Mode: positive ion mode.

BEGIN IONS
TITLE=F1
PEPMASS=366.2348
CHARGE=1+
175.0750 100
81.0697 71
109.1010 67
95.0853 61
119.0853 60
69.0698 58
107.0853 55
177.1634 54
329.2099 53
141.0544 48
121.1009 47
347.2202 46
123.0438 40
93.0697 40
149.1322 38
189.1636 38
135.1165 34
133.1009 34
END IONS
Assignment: Likely formula C21H32O5 ([M+H]+, ion C21H33O5+). The selected precursor is its M+1 isotope peak. It comes off at 4.9 min.

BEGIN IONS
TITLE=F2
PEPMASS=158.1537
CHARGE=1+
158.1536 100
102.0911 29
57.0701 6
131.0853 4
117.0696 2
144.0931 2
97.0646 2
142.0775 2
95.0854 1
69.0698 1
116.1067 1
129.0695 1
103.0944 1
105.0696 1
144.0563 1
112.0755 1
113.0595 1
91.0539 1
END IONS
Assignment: Likely formula C9H19NO ([M+H]+, ion C9H20NO+). A better scan would help confirm this. It comes off at 4.9 min.
Fragment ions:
- 57.0701 C4H9+
- 69.0698 C5H9+ (C4H11NO lost)
- 95.0854 C7H11+ (C2H9NO lost)
- 102.0911 C5H12NO+ (C4H8 lost)
- 116.1067 C6H14NO+ (C3H6 lost)
- 158.1536 C9H20NO+ (precursor)

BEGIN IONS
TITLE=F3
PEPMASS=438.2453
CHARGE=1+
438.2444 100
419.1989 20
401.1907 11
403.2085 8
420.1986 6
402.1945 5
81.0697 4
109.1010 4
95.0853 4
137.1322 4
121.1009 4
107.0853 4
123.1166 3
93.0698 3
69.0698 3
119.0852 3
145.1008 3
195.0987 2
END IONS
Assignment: Tentative composition C21H37NNaO7+. A better scan would help confirm this. It comes off at 4.9 min.
Fragment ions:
- 69.0698 C5H9+
- 81.0697 C6H9+
- 93.0698 C7H9+
- 95.0853 C7H11+
- 107.0853 C8H11+
- 109.1010 C8H13+
- 119.0852 C9H11+
- 123.1166 C9H15+
- 137.1322 C10H17+
- 145.1008 C11H13+
- 195.0987 C9H16NaO3+
- 438.2444 C21H37NNaO7+ (precursor)

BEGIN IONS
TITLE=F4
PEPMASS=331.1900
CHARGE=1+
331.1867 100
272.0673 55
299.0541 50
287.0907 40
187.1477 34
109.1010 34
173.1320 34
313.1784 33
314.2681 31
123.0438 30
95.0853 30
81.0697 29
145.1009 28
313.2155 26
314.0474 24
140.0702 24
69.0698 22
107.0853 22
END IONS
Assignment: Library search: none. No confident formula. Precursor loses H2O to 313.1784. By mass alone: 173.1320 C13H17+, 145.1009 C11H13+, 140.0702 C7H10NO2+, 123.0438 C7H7O2+, 109.1010 C8H13+, 107.0853 C8H11+, 95.0853 C7H11+, 81.0697 C6H9+, 69.0698 C5H9+. It comes off at 4.9 min.

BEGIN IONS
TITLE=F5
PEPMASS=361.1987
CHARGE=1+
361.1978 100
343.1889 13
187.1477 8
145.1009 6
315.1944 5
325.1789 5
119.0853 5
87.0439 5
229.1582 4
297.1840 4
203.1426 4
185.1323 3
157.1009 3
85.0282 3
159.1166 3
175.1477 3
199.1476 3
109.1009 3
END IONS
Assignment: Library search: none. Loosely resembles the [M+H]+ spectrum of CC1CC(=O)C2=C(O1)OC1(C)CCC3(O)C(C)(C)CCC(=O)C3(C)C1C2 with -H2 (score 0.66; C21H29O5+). Candidate ion formulas, none certain: C16H30ClN4O3+ (score 0.13, explains 100%). Precursor loses H2O to 343.1889, 2 H2O to 325.1789, CH2O2 to 315.1944, CH2O2 + H2O to 297.1840. By mass alone: 159.1166 C12H15+, 157.1009 C12H13+, 145.1009 C11H13+, 119.0853 C9H11+, 109.1009 C8H13+, 87.0439 C4H7O2+, 85.0282 C4H5O2+. It comes off at 4.9 min.

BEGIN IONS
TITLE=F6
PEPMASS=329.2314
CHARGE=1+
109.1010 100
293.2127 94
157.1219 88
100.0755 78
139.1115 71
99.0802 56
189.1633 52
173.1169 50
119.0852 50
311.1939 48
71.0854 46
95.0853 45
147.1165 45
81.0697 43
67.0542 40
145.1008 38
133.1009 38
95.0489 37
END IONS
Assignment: Likely formula C18H32O5 ([M+H]+, ion C18H33O5+). It comes off at 4.9 min.
Fragment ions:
- 67.0542 C5H7+
- 71.0854 C5H11+
- 81.0697 C6H9+
- 95.0489 C6H7O+
- 95.0853 C7H11+
- 99.0802 C6H11O+
- 109.1010 C8H13+
- 119.0852 C9H11+
- 139.1115 C9H15O+
- 145.1008 C11H13+
- 157.1219 C9H17O2+
- 173.1169 C9H17O3+

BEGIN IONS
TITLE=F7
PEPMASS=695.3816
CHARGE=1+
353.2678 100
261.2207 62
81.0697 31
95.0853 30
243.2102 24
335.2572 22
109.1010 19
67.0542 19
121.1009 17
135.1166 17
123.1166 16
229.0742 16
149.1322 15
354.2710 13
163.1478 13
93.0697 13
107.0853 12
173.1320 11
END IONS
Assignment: Tentative composition C33H59O15+. It comes off at 4.9 min.
Fragment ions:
- 67.0542 C5H7+
- 81.0697 C6H9+
- 93.0697 C7H9+
- 95.0853 C7H11+
- 107.0853 C8H11+
- 109.1010 C8H13+
- 123.1166 C9H15+
- 135.1166 C10H15+
- 149.1322 C11H17+
- 163.1478 C12H19+
- 173.1320 C13H17+
- 243.2102 C18H27+
- 261.2207 C18H29O+
- 335.2572 C21H35O3+
- 353.2678 C21H37O4+

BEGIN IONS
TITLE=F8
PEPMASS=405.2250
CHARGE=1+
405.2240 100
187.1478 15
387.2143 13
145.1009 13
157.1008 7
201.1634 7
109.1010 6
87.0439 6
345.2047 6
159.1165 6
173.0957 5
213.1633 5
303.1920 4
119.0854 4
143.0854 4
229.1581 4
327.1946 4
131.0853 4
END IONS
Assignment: Likely formula C23H32O6 ([M+H]+, ion C23H33O6+). A better scan would help confirm this. It comes off at 4.9 min.
Fragment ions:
- 87.0439 C4H7O2+
- 109.1010 C8H13+
- 119.0854 C9H11+
- 131.0853 C10H11+
- 143.0854 C11H11+
- 145.1009 C11H13+
- 157.1008 C12H13+
- 159.1165 C12H15+
- 173.0957 C12H13O+
- 187.1478 C14H19+
- 201.1634 C15H21+
- 213.1633 C16H21+
- 229.1581 C16H21O+
- 327.1946 C21H27O3+ (C2H6O3 lost)
- 345.2047 C21H29O4+ (C2H4O2 lost)
- 405.2240 C23H33O6+ (precursor)

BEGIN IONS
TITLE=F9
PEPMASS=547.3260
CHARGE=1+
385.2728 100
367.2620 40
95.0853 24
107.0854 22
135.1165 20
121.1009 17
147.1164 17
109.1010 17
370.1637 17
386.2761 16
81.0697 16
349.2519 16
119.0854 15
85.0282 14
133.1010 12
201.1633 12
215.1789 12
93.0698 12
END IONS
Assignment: Likely formula C31H46O8 ([M+H]+, ion C31H47O8+). It comes off at 4.9 min.
Fragment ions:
- 81.0697 C6H9+
- 85.0282 C4H5O2+
- 93.0698 C7H9+
- 95.0853 C7H11+
- 107.0854 C8H11+
- 109.1010 C8H13+
- 119.0854 C9H11+
- 135.1165 C10H15+
- 201.1633 C15H21+
- 215.1789 C16H23+
- 349.2519 C25H33O+
- 367.2620 C25H35O2+
- 385.2728 C25H37O3+

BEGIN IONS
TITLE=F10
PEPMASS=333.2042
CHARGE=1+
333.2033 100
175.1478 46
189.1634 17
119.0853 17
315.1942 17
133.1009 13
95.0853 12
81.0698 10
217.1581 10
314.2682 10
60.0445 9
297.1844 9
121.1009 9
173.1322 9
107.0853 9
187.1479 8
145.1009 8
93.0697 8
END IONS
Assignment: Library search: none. No confident formula. Precursor loses H2O to 315.1942, 2 H2O to 297.1844, C6H10O4 to 187.1479. By mass alone: 173.1322 C13H17+, 145.1009 C11H13+, 119.0853 C9H11+, 107.0853 C8H11+, 95.0853 C7H11+, 93.0697 C7H9+, 81.0698 C6H9+, 60.0445 C2H6NO+. It comes off at 4.9 min.

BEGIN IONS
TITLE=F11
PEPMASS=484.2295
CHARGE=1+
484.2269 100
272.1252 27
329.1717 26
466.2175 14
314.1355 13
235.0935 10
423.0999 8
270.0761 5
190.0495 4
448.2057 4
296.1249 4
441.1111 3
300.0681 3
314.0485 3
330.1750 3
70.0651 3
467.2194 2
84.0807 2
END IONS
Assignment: Likely formula C25H35NO7 ([M+Na]+, ion C25H35NNaO7+). A better scan would help confirm this. It comes off at 5.0 min.
Fragment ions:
- 70.0651 C4H8N+
- 84.0807 C5H10N+
- 190.0495 C10H8NO3+
- 235.0935 C11H16NaO4+
- 270.0761 C15H12NO4+
- 272.1252 C14H19NNaO3+
- 296.1249 C16H19NNaO3+
- 314.1355 C16H21NNaO4+
- 329.1717 C18H26NaO4+
- 466.2175 C25H33NNaO6+ (H2O lost)
- 484.2269 C25H35NNaO7+ (precursor)

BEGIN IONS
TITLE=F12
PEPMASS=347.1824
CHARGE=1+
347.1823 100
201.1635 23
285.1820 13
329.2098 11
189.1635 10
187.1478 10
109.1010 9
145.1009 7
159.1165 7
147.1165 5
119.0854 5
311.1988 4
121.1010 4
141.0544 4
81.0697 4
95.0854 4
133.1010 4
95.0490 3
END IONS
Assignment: Likely formula C18H28O5 ([M+Na]+, ion C18H28NaO5+). Another ion of the same compound would help confirm this. It comes off at 5.0 min.
Fragment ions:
- 81.0697 C6H9+
- 95.0490 C6H7O+
- 95.0854 C7H11+
- 109.1010 C8H13+
- 119.0854 C9H11+
- 141.0544 C7H9O3+
- 145.1009 C11H13+
- 159.1165 C12H15+
- 187.1478 C14H19+
- 189.1635 C14H21+
- 201.1635 C15H21+
- 285.1820 C17H26NaO2+ (CH2O3 lost)
- 347.1823 C18H28NaO5+ (precursor)

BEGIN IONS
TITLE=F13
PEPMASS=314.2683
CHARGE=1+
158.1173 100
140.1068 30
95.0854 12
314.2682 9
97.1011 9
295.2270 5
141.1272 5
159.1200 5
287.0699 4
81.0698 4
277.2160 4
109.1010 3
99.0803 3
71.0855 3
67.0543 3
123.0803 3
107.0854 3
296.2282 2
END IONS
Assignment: Likely formula C18H35NO3 ([M+H]+, ion C18H36NO3+). It comes off at 5.0 min.
Fragment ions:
- 81.0698 C6H9+
- 95.0854 C7H11+
- 97.1011 C7H13+
- 140.1068 C8H14NO+
- 141.1272 C9H17O+
- 158.1173 C8H16NO2+
- 314.2682 C18H36NO3+ (precursor)

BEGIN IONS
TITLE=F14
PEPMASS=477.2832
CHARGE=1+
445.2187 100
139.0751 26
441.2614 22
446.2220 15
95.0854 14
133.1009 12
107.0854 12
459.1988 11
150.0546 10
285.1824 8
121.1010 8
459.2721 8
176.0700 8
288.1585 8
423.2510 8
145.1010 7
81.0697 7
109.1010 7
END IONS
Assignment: Tentative composition C27H41O7+. It comes off at 5.0 min.

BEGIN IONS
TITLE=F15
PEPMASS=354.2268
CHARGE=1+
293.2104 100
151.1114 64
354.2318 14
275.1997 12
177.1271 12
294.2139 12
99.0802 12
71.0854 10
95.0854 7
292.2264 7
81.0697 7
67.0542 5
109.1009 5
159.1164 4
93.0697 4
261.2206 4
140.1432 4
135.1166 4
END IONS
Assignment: Tentative composition C19H32NO5+. It comes off at 5.0 min.
Fragment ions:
- 67.0542 C5H7+
- 71.0854 C5H11+
- 81.0697 C6H9+
- 93.0697 C7H9+
- 95.0854 C7H11+
- 99.0802 C6H11O+
- 109.1009 C8H13+
- 151.1114 C10H15O+
- 159.1164 C12H15+
- 177.1271 C12H17O+
- 275.1997 C18H27O2+ (CH5NO3 lost)
- 292.2264 C18H30NO2+ (CH2O3 lost)
- 293.2104 C18H29O3+ (CH3NO2 lost)

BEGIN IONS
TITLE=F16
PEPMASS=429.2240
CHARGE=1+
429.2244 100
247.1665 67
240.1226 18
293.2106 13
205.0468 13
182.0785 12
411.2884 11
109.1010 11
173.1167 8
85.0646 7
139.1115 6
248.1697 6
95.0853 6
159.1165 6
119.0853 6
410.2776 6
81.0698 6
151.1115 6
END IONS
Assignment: Likely formula C23H34O6 ([M+Na]+, ion C23H34NaO6+). It comes off at 5.0 min.
Fragment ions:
- 81.0698 C6H9+
- 85.0646 C5H9O+
- 95.0853 C7H11+
- 109.1010 C8H13+
- 119.0853 C9H11+
- 139.1115 C9H15O+
- 151.1115 C10H15O+
- 159.1165 C12H15+
- 173.1167 C9H17O3+
- 205.0468 C9H10NaO4+
- 247.1665 C14H24NaO2+
- 293.2106 C18H29O3+
- 429.2244 C23H34NaO6+ (precursor)

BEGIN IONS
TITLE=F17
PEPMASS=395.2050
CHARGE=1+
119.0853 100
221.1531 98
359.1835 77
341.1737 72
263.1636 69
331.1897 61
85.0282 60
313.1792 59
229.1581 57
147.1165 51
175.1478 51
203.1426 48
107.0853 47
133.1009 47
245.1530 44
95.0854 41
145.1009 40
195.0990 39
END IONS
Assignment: Likely formula C21H30O7 ([M+H]+, ion C21H31O7+). A better scan would help confirm this. It comes off at 5.0 min.
Fragment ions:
- 85.0282 C4H5O2+
- 95.0854 C7H11+
- 107.0853 C8H11+
- 119.0853 C9H11+
- 145.1009 C11H13+
- 175.1478 C13H19+
- 203.1426 C14H19O+
- 221.1531 C14H21O2+
- 229.1581 C16H21O+
- 245.1530 C16H21O2+
- 263.1636 C16H23O3+
- 313.1792 C20H25O3+ (CH6O4 lost)
- 331.1897 C20H27O4+ (CH2O2 + H2O lost)
- 341.1737 C21H25O4+ (3 H2O lost)
- 359.1835 C21H27O5+ (2 H2O lost)
Possible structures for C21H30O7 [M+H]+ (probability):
- Emerone C, Cc1oc(=O)c2c(c1C)OC1(C)C(C2)C(C)C(C)(O)OC1C(O)C(=O)C(C)C 0.28
- none of these 0.72

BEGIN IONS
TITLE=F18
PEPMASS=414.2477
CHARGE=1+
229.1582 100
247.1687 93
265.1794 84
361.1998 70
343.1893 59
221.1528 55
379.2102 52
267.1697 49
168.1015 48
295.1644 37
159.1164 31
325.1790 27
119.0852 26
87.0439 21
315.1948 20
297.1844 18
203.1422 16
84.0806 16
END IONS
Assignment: The ion is C21H36NO7+. It comes off at 5.0 min.
Fragment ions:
- 87.0439 C4H7O2+
- 119.0852 C9H11+
- 159.1164 C12H15+
- 168.1015 C9H14NO2+
- 203.1422 C14H19O+
- 221.1528 C14H21O2+
- 247.1687 C16H23O2+
- 265.1794 C16H25O3+
- 297.1844 C20H25O2+
- 315.1948 C20H27O3+ (CH9NO4 lost)
- 325.1790 C21H25O3+ (H11NO4 lost)
- 343.1893 C21H27O4+ (H9NO3 lost)
- 361.1998 C21H29O5+ (2 H2O + NH3 lost)
- 379.2102 C21H31O6+ (H2O + NH3 lost)

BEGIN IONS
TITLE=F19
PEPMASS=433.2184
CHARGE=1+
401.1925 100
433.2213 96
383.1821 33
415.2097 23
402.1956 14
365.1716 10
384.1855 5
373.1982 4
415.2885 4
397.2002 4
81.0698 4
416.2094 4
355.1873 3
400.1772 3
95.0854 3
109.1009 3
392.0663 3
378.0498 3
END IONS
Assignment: Likely formula C22H34O7 ([M+Na]+, ion C22H34NaO7+). It comes off at 5.0 min.
Fragment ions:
- 373.1982 C20H30NaO5+ (C2H4O2 lost)
- 401.1925 C21H30NaO6+ (CH4O lost)
- 433.2213 C22H34NaO7+ (precursor)

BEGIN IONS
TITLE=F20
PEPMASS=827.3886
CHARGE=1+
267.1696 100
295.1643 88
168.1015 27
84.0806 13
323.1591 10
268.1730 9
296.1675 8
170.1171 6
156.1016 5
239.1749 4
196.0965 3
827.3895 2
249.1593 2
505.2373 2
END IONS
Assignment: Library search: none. No confident formula. By mass alone: 170.1171 C9H16NO2+, 156.1016 C8H14NO2+, 84.0806 C5H10N+. It comes off at 5.1 min.

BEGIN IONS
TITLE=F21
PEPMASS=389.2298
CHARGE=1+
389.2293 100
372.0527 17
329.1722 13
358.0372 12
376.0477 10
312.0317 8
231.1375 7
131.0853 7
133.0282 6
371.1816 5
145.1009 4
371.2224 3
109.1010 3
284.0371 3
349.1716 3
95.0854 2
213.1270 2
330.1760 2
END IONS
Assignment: Tentative composition C23H33O5+. A better scan would help confirm this. It comes off at 5.1 min.

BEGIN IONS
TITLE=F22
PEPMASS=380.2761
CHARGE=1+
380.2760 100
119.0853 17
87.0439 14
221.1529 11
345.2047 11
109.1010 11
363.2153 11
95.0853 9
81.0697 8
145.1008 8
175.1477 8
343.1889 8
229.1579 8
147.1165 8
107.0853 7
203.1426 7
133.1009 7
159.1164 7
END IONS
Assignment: A weak lead: NAE 18:1;O2, C20H39NO4, [M+Na]+. Another ion of the same compound would help confirm this. It comes off at 5.1 min.
Fragment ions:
- 81.0697 C6H9+
- 87.0439 C4H7O2+
- 95.0853 C7H11+
- 107.0853 C8H11+
- 109.1010 C8H13+
- 119.0853 C9H11+
- 145.1008 C11H13+
- 159.1164 C12H15+
- 175.1477 C13H19+
- 203.1426 C14H19O+
- 380.2760 C20H39NNaO4+ (precursor)

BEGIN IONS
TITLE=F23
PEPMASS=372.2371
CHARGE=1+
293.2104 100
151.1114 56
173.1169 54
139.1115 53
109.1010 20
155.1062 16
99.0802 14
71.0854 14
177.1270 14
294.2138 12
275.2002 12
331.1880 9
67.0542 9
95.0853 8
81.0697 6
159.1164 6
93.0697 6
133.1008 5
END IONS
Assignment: Tentative composition C19H34NO6+. Another ion of the same compound would help confirm this. It comes off at 5.1 min.
Fragment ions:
- 67.0542 C5H7+
- 71.0854 C5H11+
- 81.0697 C6H9+
- 93.0697 C7H9+
- 95.0853 C7H11+
- 99.0802 C6H11O+
- 109.1010 C8H13+
- 139.1115 C9H15O+
- 151.1114 C10H15O+
- 155.1062 C9H15O2+
- 159.1164 C12H15+
- 173.1169 C9H17O3+
- 177.1270 C12H17O+
- 275.2002 C18H27O2+ (CH7NO4 lost)
- 293.2104 C18H29O3+ (CH5NO3 lost)

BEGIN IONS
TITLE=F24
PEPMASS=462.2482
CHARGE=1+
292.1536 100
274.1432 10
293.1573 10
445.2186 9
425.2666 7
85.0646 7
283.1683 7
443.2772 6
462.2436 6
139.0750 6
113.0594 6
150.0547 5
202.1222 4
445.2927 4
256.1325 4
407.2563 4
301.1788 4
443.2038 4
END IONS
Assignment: Tentative composition C25H36NO7+. It comes off at 5.1 min.
Fragment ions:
- 85.0646 C5H9O+
- 113.0594 C6H9O2+
- 139.0750 C8H11O2+
- 150.0547 C8H8NO2+
- 202.1222 C13H16NO+
- 256.1325 C16H18NO2+
- 274.1432 C16H20NO3+
- 283.1683 C19H23O2+
- 292.1536 C16H22NO4+
- 462.2436 C25H36NO7+ (precursor)

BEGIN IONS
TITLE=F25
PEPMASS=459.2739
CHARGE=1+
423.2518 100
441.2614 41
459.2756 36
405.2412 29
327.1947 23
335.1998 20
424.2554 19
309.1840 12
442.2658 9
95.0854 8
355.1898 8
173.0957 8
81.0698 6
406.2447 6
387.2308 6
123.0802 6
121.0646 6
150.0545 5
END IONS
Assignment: Likely formula C27H38O6 ([M+H]+, ion C27H39O6+). It comes off at 5.1 min.
Fragment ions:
- 81.0698 C6H9+
- 95.0854 C7H11+
- 121.0646 C8H9O+
- 123.0802 C8H11O+
- 173.0957 C12H13O+
- 309.1840 C21H25O2+
- 327.1947 C21H27O3+
- 355.1898 C22H27O4+
- 387.2308 C27H31O2+ (H8O4 lost)
- 405.2412 C27H33O3+ (3 H2O lost)
- 423.2518 C27H35O4+ (2 H2O lost)
- 441.2614 C27H37O5+ (H2O lost)
- 459.2756 C27H39O6+ (precursor)

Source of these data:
Sample origin: Alternaria
Acquired on: Q Exactive
Study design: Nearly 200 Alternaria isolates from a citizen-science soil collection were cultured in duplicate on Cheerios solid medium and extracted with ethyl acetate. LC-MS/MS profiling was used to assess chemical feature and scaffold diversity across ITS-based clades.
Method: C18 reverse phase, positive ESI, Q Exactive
Material: fungal culture extract
Time: 3 weeks
Extract: ethyl acetate
Study: Chemical and Genetic Fungal Diversity
